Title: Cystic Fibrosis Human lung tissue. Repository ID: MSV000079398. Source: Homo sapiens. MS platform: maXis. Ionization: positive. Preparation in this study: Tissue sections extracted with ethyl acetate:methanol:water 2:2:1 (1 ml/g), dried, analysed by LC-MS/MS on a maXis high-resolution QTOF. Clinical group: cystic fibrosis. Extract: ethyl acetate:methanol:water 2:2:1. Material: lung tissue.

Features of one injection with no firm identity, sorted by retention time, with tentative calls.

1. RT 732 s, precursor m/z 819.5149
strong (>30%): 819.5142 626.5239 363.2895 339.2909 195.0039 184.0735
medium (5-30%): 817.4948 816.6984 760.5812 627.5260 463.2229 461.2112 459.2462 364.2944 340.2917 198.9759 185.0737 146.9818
Not annotated.

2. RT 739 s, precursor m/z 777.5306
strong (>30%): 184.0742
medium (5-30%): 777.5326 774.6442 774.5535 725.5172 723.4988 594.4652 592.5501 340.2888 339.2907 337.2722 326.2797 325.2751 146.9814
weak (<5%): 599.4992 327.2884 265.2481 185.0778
Tentatively the lipid PC 36:7 (C44H74NO8P, [M+H]+). What was isolated is the M+1 isotope of that ion.

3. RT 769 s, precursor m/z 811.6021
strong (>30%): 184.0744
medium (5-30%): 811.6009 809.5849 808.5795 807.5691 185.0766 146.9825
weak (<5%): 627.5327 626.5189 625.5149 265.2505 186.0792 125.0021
Probably PC 38:4, C46H84NO8P, as [M+H]+. What was isolated is the M+1 isotope of that ion.

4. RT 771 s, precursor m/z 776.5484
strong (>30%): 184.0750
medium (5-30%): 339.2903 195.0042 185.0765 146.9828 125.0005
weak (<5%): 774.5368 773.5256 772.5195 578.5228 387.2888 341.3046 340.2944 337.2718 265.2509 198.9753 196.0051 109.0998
Best ion formula, uncertain: C41H79NO10P+. This scan alone may not settle the call.

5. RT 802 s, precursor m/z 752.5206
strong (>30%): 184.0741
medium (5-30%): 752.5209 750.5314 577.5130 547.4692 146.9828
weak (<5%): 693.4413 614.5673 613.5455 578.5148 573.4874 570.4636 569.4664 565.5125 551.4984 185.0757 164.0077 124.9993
Probably PC 34:5, C42H74NO8P, as [M+H]+. This scan alone may not settle the call.

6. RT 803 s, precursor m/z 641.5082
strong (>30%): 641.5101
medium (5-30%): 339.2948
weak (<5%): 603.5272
The ion is C39H70NaO5+. This ion alone may not settle the call.

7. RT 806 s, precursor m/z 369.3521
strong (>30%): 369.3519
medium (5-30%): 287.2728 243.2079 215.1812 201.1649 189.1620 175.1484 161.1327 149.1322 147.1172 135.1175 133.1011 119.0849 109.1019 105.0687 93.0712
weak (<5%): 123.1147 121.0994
Tentatively Cholesterol, CC(C)CCCC(C)C1CCC2C3CC=C4CC(O)CCC4(C)C3CCC12C (C27H46O, [M+H-H2O]+). Likely class: Steroids and steroid derivatives.
Candidates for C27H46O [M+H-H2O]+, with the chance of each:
- Cholesterol, CC(C)CCCC(C)C1CCC2C3CC=C4CC(O)CCC4(C)C3CCC12C (0.59)
- none of these (0.41)

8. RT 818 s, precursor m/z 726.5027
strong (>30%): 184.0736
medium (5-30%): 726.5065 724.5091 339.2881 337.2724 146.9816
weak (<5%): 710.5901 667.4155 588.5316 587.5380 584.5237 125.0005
Probably PC 32:4, C40H72NO8P, as [M+H]+.
